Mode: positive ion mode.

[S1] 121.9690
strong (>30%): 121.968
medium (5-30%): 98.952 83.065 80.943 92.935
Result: Likely iron adduct ion: FeC4H4N+. A better scan would help confirm this. Eluted at 519 s.

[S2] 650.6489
strong (>30%): 264.271 [C18H34N+]
medium (5-30%): 82.069 265.272 282.284 96.082 [C6H10N+] 521.595 250.257
weak (<5%): 81.060 282.323 83.073
Result: Likely the lipid Cer 42:1;O2 (C42H83NO3, [M+H]+). Eluted at 460 s.

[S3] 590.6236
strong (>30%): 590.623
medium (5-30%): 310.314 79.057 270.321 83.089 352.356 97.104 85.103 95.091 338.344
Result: Ion formula probably C40H80NO+. Eluted at 473 s.

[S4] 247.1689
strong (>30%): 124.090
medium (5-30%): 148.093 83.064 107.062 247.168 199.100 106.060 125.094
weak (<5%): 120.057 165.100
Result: Ion formula probably C16H23O2+. A better scan would help confirm this. Eluted at 495 s.

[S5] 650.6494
strong (>30%): 264.271 [C18H34N+] 82.068
medium (5-30%): 282.282 [C18H36NO+] 96.083 79.058 265.273 250.256 [C17H32N+] 81.061 262.254 [C18H32N+] 632.643
Result: Likely the lipid Cer 42:1;O2 (C42H83NO3, [M+H]+). Eluted at 459 s.

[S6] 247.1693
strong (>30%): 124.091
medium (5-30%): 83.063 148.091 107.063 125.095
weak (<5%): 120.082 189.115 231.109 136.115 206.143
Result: Ion formula probably C12H19N6+. A better scan would help confirm this. Some main peaks are unassigned, so the spectrum may be mixed. Eluted at 464 s.

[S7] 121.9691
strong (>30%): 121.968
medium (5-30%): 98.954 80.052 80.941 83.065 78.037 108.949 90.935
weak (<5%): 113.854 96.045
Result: Reads as inorganic or metal-containing ion. Eluted at 457 s.

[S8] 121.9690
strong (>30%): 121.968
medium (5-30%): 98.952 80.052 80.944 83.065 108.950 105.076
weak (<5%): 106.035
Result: Likely iron adduct ion: FeC4H4N+. Eluted at 488 s.

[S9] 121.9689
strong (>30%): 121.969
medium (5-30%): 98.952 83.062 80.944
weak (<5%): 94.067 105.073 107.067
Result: Reads as inorganic or metal-containing ion. Eluted at 488 s.

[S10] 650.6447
strong (>30%): 264.270 [C18H34N+]
medium (5-30%): 82.068 265.272 282.285 96.083 83.089 250.256 [C17H32N+] 633.640
weak (<5%): 262.255 [C18H32N+] 93.073
Result: Likely the lipid Cer 42:1;O2 (C42H83NO3, [M+H]+). Eluted at 461 s.

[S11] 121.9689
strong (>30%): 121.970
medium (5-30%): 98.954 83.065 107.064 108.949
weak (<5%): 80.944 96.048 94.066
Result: Reads as inorganic or metal-containing ion. Eluted at 456 s.

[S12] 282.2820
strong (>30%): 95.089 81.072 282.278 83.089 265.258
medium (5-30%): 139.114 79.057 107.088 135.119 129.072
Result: Ion formula probably C18H36NO+. Possibly formed in the source. Some main peaks are unassigned, so the spectrum may be mixed. Eluted at 462 s.

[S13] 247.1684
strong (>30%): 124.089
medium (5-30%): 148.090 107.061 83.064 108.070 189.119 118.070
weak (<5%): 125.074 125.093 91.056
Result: Ion formula probably C12H19N6+. A better scan would help confirm this. Some main peaks are unassigned, so the spectrum may be mixed. Eluted at 464 s.

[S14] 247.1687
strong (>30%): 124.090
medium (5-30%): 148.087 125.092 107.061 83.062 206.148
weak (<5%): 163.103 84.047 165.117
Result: Ion formula probably C12H19N6+. A better scan would help confirm this. Some main peaks are unassigned, so the spectrum may be mixed. Eluted at 466 s.

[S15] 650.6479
strong (>30%): 264.271 [C18H34N+] 265.272
medium (5-30%): 250.257 82.068 96.083 79.057 282.314 [C19H40N+] 282.288 650.649 [precursor] 81.070 [C6H9+]
Result: Likely the lipid Cer 42:1;O2 (C42H83NO3, [M+H]+). Eluted at 462 s.

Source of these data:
Acquired on: maXis
Study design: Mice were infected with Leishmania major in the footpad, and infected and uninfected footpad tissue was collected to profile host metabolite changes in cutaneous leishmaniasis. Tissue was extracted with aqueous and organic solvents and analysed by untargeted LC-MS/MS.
Run type: blank
Project: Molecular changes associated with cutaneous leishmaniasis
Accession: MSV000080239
